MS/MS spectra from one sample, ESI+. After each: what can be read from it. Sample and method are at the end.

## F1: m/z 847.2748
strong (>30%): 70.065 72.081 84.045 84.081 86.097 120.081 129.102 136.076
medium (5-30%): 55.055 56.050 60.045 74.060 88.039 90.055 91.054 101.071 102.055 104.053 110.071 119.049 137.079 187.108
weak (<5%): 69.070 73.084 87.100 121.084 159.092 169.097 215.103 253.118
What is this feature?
By mass alone: 136.076 C8H10NO+, 129.102 C6H13N2O+, 120.081 C8H10N+, 110.071 C5H8N3+, 102.055 C4H8NO2+, 101.071 C4H9N2O+, 91.054 C7H7+, 90.055 C3H8NO2+, 88.039 C3H6NO2+, 86.097 C5H12N+, 84.081 C5H10N+, 84.045 C4H6NO+, 74.060 C3H8NO+, 72.081 C4H10N+, 70.065 C4H8N+, 60.045 C2H6NO+, 56.050 C3H6N+, 55.055 C4H7+. Formula: undetermined. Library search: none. tR 4.4 min.

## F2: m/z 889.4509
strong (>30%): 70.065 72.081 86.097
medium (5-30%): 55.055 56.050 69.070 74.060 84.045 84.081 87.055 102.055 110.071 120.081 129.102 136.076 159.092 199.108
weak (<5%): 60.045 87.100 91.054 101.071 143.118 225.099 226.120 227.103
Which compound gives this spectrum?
By mass alone: 159.092 C10H11N2+, 136.076 C8H10NO+, 129.102 C6H13N2O+, 120.081 C8H10N+, 110.071 C5H8N3+, 102.055 C4H8NO2+, 87.055 C3H7N2O+, 86.097 C5H12N+, 84.081 C5H10N+, 84.045 C4H6NO+, 74.060 C3H8NO+, 72.081 C4H10N+, 70.065 C4H8N+, 69.070 C5H9+, 56.050 C3H6N+, 55.055 C4H7+. Formula: undetermined. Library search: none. tR 4.5 min.

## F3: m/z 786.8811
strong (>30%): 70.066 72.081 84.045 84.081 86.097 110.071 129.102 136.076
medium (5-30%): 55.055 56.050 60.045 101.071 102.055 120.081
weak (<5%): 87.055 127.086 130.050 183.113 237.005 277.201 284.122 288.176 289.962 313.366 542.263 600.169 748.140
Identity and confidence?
By mass alone: 136.076 C8H10NO+, 129.102 C6H13N2O+, 120.081 C8H10N+, 110.071 C5H8N3+, 102.055 C4H8NO2+, 101.071 C4H9N2O+, 86.097 C5H12N+, 84.081 C5H10N+, 84.045 C4H6NO+, 72.081 C4H10N+, 70.066 C4H8N+, 60.045 C2H6NO+, 56.050 C3H6N+, 55.055 C4H7+. Formula: undetermined. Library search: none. tR 4.3 min.

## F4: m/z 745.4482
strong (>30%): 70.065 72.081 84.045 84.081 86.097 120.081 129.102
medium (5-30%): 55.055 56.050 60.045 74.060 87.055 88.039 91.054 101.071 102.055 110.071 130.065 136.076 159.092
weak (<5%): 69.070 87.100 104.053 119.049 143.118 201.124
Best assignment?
By mass alone: 159.092 C10H11N2+, 136.076 C8H10NO+, 130.065 C9H8N+, 129.102 C6H13N2O+, 120.081 C8H10N+, 110.071 C5H8N3+, 102.055 C4H8NO2+, 101.071 C4H9N2O+, 91.054 C7H7+, 88.039 C3H6NO2+, 87.055 C3H7N2O+, 86.097 C5H12N+, 84.081 C5H10N+, 84.045 C4H6NO+, 74.060 C3H8NO+, 72.081 C4H10N+, 70.065 C4H8N+, 60.045 C2H6NO+, 56.050 C3H6N+, 55.055 C4H7+. Candidate ion formulas, none certain: C37H65N2O13+, score 0.25. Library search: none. tR 4.6 min.

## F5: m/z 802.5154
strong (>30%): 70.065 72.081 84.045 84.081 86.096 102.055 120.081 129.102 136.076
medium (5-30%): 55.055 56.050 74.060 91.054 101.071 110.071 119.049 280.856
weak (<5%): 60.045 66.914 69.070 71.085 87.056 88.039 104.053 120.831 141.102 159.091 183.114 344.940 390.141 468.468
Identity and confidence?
By mass alone: 136.076 C8H10NO+, 129.102 C6H13N2O+, 120.081 C8H10N+, 110.071 C5H8N3+, 102.055 C4H8NO2+, 101.071 C4H9N2O+, 91.054 C7H7+, 86.096 C5H12N+, 84.081 C5H10N+, 84.045 C4H6NO+, 74.060 C3H8NO+, 72.081 C4H10N+, 70.065 C4H8N+, 56.050 C3H6N+, 55.055 C4H7+. Formula: undetermined. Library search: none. tR 4.3 min.

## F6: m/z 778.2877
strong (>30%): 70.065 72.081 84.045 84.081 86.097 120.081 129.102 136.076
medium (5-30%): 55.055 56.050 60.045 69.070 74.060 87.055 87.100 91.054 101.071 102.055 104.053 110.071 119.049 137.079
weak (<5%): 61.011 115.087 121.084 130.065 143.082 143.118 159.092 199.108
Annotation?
By mass alone: 136.076 C8H10NO+, 129.102 C6H13N2O+, 120.081 C8H10N+, 110.071 C5H8N3+, 102.055 C4H8NO2+, 101.071 C4H9N2O+, 91.054 C7H7+, 87.055 C3H7N2O+, 86.097 C5H12N+, 84.081 C5H10N+, 84.045 C4H6NO+, 74.060 C3H8NO+, 72.081 C4H10N+, 70.065 C4H8N+, 69.070 C5H9+, 60.045 C2H6NO+, 56.050 C3H6N+, 55.055 C4H7+. Formula: undetermined. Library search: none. tR 4.4 min.

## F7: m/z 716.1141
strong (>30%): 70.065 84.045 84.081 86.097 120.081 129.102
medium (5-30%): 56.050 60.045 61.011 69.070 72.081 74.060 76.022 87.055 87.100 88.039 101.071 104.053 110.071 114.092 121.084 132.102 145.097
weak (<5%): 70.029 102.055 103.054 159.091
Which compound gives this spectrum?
By mass alone: 145.097 C6H13N2O2+, 132.102 C6H14NO2+, 129.102 C6H13N2O+, 120.081 C8H10N+, 114.092 C6H12NO+, 110.071 C5H8N3+, 101.071 C4H9N2O+, 88.039 C3H6NO2+, 87.055 C3H7N2O+, 86.097 C5H12N+, 84.081 C5H10N+, 84.045 C4H6NO+, 74.060 C3H8NO+, 72.081 C4H10N+, 70.065 C4H8N+, 69.070 C5H9+, 60.045 C2H6NO+, 56.050 C3H6N+. Formula: undetermined. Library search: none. tR 4.1 min.

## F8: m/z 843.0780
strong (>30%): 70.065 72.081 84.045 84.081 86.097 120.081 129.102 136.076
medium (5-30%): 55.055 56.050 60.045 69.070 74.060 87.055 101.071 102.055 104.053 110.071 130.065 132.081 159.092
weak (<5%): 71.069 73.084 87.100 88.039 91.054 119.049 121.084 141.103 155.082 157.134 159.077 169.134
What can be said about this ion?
By mass alone: 159.092 C10H11N2+, 136.076 C8H10NO+, 132.081 C9H10N+, 130.065 C9H8N+, 129.102 C6H13N2O+, 120.081 C8H10N+, 110.071 C5H8N3+, 102.055 C4H8NO2+, 101.071 C4H9N2O+, 87.055 C3H7N2O+, 86.097 C5H12N+, 84.081 C5H10N+, 84.045 C4H6NO+, 74.060 C3H8NO+, 72.081 C4H10N+, 70.065 C4H8N+, 69.070 C5H9+, 60.045 C2H6NO+, 56.050 C3H6N+, 55.055 C4H7+. Formula: undetermined. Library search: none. tR 4.7 min.

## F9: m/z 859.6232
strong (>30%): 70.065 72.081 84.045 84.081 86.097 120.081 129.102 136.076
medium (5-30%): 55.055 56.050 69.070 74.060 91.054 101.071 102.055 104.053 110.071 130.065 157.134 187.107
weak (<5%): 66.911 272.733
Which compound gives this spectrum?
By mass alone: 157.134 C8H17N2O+, 136.076 C8H10NO+, 130.065 C9H8N+, 129.102 C6H13N2O+, 120.081 C8H10N+, 110.071 C5H8N3+, 102.055 C4H8NO2+, 101.071 C4H9N2O+, 91.054 C7H7+, 86.097 C5H12N+, 84.081 C5H10N+, 84.045 C4H6NO+, 74.060 C3H8NO+, 72.081 C4H10N+, 70.065 C4H8N+, 69.070 C5H9+, 56.050 C3H6N+, 55.055 C4H7+. Formula: undetermined. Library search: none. tR 4.3 min.

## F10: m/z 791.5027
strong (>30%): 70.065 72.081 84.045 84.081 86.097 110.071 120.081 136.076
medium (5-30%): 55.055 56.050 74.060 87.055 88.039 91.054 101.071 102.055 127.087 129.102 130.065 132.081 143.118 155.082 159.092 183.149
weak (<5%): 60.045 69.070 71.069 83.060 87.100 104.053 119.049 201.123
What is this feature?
By mass alone: 159.092 C10H11N2+, 155.082 C7H11N2O2+, 143.118 C7H15N2O+, 136.076 C8H10NO+, 132.081 C9H10N+, 130.065 C9H8N+, 129.102 C6H13N2O+, 127.087 C6H11N2O+, 120.081 C8H10N+, 110.071 C5H8N3+, 102.055 C4H8NO2+, 101.071 C4H9N2O+, 91.054 C7H7+, 88.039 C3H6NO2+, 87.055 C3H7N2O+, 86.097 C5H12N+, 84.081 C5H10N+, 84.045 C4H6NO+, 74.060 C3H8NO+, 72.081 C4H10N+, 70.065 C4H8N+, 56.050 C3H6N+, 55.055 C4H7+. Formula: undetermined. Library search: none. tR 4.6 min.

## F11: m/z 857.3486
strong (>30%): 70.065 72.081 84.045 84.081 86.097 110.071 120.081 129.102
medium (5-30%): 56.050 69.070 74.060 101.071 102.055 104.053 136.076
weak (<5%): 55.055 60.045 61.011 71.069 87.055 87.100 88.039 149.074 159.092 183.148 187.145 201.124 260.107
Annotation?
By mass alone: 136.076 C8H10NO+, 129.102 C6H13N2O+, 120.081 C8H10N+, 110.071 C5H8N3+, 102.055 C4H8NO2+, 101.071 C4H9N2O+, 86.097 C5H12N+, 84.081 C5H10N+, 84.045 C4H6NO+, 74.060 C3H8NO+, 72.081 C4H10N+, 70.065 C4H8N+, 69.070 C5H9+, 56.050 C3H6N+. Formula: undetermined. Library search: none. tR 4.1 min.

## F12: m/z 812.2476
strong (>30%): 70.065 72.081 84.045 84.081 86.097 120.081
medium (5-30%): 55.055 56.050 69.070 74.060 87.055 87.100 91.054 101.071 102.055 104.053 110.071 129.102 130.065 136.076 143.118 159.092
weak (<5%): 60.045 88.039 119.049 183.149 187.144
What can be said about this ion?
By mass alone: 159.092 C10H11N2+, 143.118 C7H15N2O+, 136.076 C8H10NO+, 130.065 C9H8N+, 129.102 C6H13N2O+, 120.081 C8H10N+, 110.071 C5H8N3+, 102.055 C4H8NO2+, 101.071 C4H9N2O+, 91.054 C7H7+, 87.055 C3H7N2O+, 86.097 C5H12N+, 84.081 C5H10N+, 84.045 C4H6NO+, 74.060 C3H8NO+, 72.081 C4H10N+, 70.065 C4H8N+, 69.070 C5H9+, 56.050 C3H6N+, 55.055 C4H7+. Formula: undetermined. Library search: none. tR 4.7 min.

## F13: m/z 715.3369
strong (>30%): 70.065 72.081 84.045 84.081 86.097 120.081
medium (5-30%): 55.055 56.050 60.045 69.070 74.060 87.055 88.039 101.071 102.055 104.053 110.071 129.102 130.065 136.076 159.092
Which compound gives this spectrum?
By mass alone: 159.092 C10H11N2+, 136.076 C8H10NO+, 130.065 C9H8N+, 129.102 C6H13N2O+, 120.081 C8H10N+, 110.071 C5H8N3+, 102.055 C4H8NO2+, 101.071 C4H9N2O+, 88.039 C3H6NO2+, 87.055 C3H7N2O+, 86.097 C5H12N+, 84.081 C5H10N+, 84.045 C4H6NO+, 74.060 C3H8NO+, 72.081 C4H10N+, 70.065 C4H8N+, 69.070 C5H9+, 60.045 C2H6NO+, 56.050 C3H6N+, 55.055 C4H7+. Candidate ion formulas, none certain: C27H51N6O16+, score 0.17. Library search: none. tR 4.7 min.

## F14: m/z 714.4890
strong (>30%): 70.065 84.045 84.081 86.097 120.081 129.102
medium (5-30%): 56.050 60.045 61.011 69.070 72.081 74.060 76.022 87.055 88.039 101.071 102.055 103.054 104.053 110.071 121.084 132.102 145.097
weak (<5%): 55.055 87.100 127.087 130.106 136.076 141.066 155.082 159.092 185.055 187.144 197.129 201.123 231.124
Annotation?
Candidate ion formulas, none certain: C37H68N3O10+, score 0.62; C41H68N3O5S+, score 0.18. Under C37H68N3O10+: fragments: 187.144 C9H19N2O2+, 145.097 C6H13N2O2+, 141.066 C6H9N2O2+, 132.102 C6H14NO2+, 129.102 C6H13N2O+, 120.081 C8H10N+, 110.071 C5H8N3+, 103.054 C8H7+, 102.055 C4H8NO2+, 101.071 C4H9N2O+, 88.039 C3H6NO2+, 87.055 C3H7N2O+, 86.097 C5H12N+, 84.081 C5H10N+, 84.045 C4H6NO+, 74.060 C3H8NO+, 72.081 C4H10N+, 70.065 C4H8N+, 69.070 C5H9+, 60.045 C2H6NO+, 56.050 C3H6N+. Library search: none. tR 4.0 min.

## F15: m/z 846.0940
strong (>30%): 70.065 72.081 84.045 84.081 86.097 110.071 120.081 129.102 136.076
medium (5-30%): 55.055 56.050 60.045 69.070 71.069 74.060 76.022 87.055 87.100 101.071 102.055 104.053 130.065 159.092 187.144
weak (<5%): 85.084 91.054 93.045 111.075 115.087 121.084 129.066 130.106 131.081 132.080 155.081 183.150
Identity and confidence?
By mass alone: 159.092 C10H11N2+, 136.076 C8H10NO+, 130.065 C9H8N+, 129.102 C6H13N2O+, 120.081 C8H10N+, 110.071 C5H8N3+, 102.055 C4H8NO2+, 101.071 C4H9N2O+, 87.055 C3H7N2O+, 86.097 C5H12N+, 84.081 C5H10N+, 84.045 C4H6NO+, 74.060 C3H8NO+, 72.081 C4H10N+, 70.065 C4H8N+, 69.070 C5H9+, 60.045 C2H6NO+, 56.050 C3H6N+, 55.055 C4H7+. Formula: undetermined. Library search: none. tR 4.5 min.
